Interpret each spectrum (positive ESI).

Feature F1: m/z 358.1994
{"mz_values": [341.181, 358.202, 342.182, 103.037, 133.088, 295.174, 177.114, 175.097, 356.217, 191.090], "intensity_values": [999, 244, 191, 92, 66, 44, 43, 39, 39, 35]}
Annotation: Best ion formula, uncertain: C21H28NO4+. A better scan would help confirm this. Retention 143 s.

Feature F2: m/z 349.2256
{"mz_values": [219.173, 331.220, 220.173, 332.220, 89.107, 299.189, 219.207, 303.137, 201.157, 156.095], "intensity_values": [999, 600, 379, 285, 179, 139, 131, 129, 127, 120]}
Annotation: Small ions: 89.107 C4H13N2+. Retention 147 s.

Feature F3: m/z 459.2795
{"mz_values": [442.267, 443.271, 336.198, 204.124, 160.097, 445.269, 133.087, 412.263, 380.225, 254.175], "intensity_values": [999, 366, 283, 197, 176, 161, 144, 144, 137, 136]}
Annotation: The ion is C20H43O11+. A better scan would help confirm this. Some main peaks are unassigned, so the spectrum may be mixed. Retention 150 s.

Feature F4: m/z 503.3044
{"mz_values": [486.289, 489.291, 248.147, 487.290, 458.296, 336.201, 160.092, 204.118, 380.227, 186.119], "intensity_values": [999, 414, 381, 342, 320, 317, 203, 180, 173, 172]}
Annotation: Best ion formula, uncertain: C22H47O12+. A better scan would help confirm this. Some main peaks are unassigned, so the spectrum may be mixed. Retention 156 s.

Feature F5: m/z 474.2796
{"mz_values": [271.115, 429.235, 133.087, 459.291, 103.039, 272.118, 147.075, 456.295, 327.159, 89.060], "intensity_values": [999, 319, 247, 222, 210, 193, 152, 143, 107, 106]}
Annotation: Small ions: 147.075 C5H11N2O3+, 103.039 C4H7O3+, 89.060 C4H9O2+. Retention 159 s.

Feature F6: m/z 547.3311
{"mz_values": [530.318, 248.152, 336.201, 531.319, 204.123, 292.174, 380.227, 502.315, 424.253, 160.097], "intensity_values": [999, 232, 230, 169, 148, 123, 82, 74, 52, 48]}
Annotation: Best ion formula, uncertain: C24H51O13+. A better scan would help confirm this. Some main peaks are unassigned, so the spectrum may be mixed. Retention 164 s.

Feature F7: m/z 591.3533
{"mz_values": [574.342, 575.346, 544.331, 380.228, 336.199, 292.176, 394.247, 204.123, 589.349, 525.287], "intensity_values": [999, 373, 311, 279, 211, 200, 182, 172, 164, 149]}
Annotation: Best ion formula, uncertain: C26H55O14+. A better scan would help confirm this. Some main peaks are unassigned, so the spectrum may be mixed. Retention 167 s.

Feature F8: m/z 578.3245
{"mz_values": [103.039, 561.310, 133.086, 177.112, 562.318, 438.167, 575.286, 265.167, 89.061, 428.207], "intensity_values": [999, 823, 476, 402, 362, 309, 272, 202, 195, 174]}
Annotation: Small ions: 89.061 C4H9O2+. Possible markers: 89.061 (polyethylene glycol unit). Retention 174 s.

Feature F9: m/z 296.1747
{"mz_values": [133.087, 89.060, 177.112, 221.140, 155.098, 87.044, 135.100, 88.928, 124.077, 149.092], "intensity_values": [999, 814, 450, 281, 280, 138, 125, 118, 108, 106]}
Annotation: Precursor loses C2H5NO2 to 221.140. Small ions: 135.100 C6H15O3+, 124.077 C7H10NO+, 89.060 C4H9O2+, 87.044 C4H7O2+. Possible markers: 89.060 (polyethylene glycol unit). Retention 177 s.

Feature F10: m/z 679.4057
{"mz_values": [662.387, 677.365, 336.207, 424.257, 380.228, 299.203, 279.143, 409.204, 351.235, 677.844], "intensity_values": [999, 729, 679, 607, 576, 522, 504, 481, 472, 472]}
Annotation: Best ion formula, uncertain: C30H63O16+. A better scan would help confirm this. Some main peaks are unassigned, so the spectrum may be mixed. Retention 179 s.

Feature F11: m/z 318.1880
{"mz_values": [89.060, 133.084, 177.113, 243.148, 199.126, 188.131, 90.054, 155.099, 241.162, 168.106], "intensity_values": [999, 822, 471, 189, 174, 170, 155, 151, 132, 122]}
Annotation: Small ions: 90.054 C3H8NO2+, 89.060 C4H9O2+. Possible markers: 89.060 (polyethylene glycol unit). Retention 182 s.

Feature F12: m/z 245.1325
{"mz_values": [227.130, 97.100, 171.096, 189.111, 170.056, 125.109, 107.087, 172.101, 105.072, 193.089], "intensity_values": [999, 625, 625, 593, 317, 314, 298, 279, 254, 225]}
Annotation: Small ions: 125.109 C7H13N2+, 107.087 C8H11+, 97.100 C7H13+. Retention 182 s.

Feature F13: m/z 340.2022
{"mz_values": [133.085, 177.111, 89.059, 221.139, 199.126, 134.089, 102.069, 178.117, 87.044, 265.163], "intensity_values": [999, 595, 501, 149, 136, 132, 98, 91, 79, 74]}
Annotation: Small ions: 89.059 C4H9O2+, 87.044 C4H7O2+. Possible markers: 89.059 (polyethylene glycol unit). Retention 185 s.

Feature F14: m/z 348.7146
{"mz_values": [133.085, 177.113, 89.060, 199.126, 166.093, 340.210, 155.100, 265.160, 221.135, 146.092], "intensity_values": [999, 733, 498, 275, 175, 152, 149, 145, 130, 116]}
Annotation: Small ions: 89.060 C4H9O2+. Possible markers: 89.060 (polyethylene glycol unit). Retention 185 s.

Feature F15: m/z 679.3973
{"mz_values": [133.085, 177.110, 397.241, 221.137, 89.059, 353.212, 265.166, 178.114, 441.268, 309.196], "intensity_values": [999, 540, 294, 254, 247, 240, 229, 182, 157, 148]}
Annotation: Small ions: 89.059 C4H9O2+. Possible markers: 89.059 (polyethylene glycol unit). Retention 186 s.

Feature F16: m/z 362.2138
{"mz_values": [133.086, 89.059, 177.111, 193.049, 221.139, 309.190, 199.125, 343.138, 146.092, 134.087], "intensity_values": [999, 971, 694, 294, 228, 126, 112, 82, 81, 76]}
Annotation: Tentative formulas, best first: C17H32NO7+ (76% of fragment height). Small ions: 89.059 C4H9O2+. Possible markers: 89.059 (polyethylene glycol unit). Retention 189 s.

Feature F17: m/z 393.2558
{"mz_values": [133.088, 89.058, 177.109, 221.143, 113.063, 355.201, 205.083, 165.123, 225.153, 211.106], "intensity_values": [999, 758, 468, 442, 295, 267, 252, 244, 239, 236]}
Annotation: Small ions: 89.058 C4H9O2+. Possible markers: 89.058 (polyethylene glycol unit). Retention 190 s.

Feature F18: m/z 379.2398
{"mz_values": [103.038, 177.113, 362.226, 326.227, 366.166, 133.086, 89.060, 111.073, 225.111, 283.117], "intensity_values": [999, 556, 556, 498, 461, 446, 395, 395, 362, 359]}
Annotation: Small ions: 103.038 C4H7O3+, 89.060 C4H9O2+. Possible markers: 89.060 (polyethylene glycol unit). Retention 191 s.

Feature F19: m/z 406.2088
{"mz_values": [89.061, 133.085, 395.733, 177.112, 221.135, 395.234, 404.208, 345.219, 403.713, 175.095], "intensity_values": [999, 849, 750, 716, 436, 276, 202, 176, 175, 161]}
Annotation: Small ions: 89.061 C4H9O2+. Possible markers: 89.061 (polyethylene glycol unit). Retention 193 s.

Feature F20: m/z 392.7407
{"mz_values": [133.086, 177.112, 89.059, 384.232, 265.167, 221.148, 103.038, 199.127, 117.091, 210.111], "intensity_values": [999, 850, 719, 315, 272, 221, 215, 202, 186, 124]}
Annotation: Small ions: 103.038 C4H7O3+, 89.059 C4H9O2+. Possible markers: 89.059 (polyethylene glycol unit). Retention 193 s.

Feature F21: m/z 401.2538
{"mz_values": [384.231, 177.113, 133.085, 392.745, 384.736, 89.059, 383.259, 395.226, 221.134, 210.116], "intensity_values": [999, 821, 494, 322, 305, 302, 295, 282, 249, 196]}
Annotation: Small ions: 89.059 C4H9O2+. Possible markers: 89.059 (polyethylene glycol unit). Retention 194 s.

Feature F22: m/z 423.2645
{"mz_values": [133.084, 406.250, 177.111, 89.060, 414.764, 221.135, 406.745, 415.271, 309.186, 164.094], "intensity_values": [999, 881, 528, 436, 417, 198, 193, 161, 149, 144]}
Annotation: Small ions: 89.060 C4H9O2+. Possible markers: 89.060 (polyethylene glycol unit). Retention 195 s.

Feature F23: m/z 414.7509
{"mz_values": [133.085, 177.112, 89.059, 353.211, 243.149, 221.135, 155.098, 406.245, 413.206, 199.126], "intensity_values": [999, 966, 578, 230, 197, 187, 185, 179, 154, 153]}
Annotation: Small ions: 89.059 C4H9O2+. Possible markers: 89.059 (polyethylene glycol unit). Retention 195 s.

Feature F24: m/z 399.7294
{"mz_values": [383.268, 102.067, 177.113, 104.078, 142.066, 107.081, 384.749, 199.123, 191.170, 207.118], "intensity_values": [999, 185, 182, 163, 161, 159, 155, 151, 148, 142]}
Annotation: Unassigned. Retention 196 s.

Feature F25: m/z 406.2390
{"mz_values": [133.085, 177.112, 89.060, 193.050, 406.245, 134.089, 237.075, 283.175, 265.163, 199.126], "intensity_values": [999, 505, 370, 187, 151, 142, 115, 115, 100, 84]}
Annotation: Small ions: 89.060 C4H9O2+. Possible markers: 89.060 (polyethylene glycol unit). Retention 196 s.

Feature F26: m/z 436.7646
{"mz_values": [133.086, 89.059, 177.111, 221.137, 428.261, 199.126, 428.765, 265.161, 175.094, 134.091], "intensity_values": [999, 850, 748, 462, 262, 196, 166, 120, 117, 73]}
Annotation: Small ions: 89.059 C4H9O2+. Possible markers: 89.059 (polyethylene glycol unit). Retention 199 s.

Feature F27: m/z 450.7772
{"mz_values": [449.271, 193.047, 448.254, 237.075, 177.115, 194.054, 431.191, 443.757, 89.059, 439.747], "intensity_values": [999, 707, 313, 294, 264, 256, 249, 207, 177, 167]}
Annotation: Small ions: 89.059 C4H9O2+. Possible markers: 89.059 (polyethylene glycol unit). Retention 200 s.

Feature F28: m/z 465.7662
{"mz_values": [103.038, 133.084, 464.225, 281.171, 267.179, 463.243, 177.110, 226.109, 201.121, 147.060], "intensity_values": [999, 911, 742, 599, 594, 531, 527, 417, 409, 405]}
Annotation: Small ions: 103.038 C4H7O3+. Retention 204 s.

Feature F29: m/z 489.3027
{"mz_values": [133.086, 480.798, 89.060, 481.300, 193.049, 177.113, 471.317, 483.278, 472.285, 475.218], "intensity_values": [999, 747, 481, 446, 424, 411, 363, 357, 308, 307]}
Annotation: Best ion formula, uncertain: C20H45N2O11+. This ion alone may not settle the call. Retention 205 s.

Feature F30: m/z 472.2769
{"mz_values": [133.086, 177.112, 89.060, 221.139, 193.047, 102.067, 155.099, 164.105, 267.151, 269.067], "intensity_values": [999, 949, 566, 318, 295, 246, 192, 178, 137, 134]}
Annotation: Best ion formula, uncertain: C20H42NO11+. Retention 205 s.
Peaks: m/z 221.139 C10H21O5+ | m/z 177.112 C8H17O4+ | m/z 164.105 C10H14NO+ | m/z 133.086 C6H13O3+ | m/z 89.060 C4H9O2+

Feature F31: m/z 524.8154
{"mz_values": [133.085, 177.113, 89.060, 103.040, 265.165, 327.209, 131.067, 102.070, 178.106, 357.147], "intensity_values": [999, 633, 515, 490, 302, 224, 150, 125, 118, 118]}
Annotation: Small ions: 89.060 C4H9O2+. Possible markers: 89.060 (polyethylene glycol unit). Retention 210 s.

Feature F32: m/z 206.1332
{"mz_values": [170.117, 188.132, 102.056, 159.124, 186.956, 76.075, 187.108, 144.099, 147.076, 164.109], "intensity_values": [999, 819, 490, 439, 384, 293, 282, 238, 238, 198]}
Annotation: Small ions: 76.075 C3H10NO+. Retention 210 s.

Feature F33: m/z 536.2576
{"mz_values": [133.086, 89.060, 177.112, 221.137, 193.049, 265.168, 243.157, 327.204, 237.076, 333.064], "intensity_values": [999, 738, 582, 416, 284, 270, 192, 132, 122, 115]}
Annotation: Small ions: 89.060 C4H9O2+. Possible markers: 89.060 (polyethylene glycol unit). Retention 210 s.

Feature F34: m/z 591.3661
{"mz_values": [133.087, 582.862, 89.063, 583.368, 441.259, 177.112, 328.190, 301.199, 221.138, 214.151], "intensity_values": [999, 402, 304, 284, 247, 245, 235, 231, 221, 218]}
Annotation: No confident match or formula. Retention 213 s.

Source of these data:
Organism: Homo sapiens
MS platform: maXis
Preparation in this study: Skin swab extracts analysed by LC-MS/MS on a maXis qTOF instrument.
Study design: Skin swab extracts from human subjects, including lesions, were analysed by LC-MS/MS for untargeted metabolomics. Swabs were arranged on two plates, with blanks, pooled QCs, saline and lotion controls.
Material: skin swab extract
Project: skin swabs
Keywords: skin swabs, lesions
Repository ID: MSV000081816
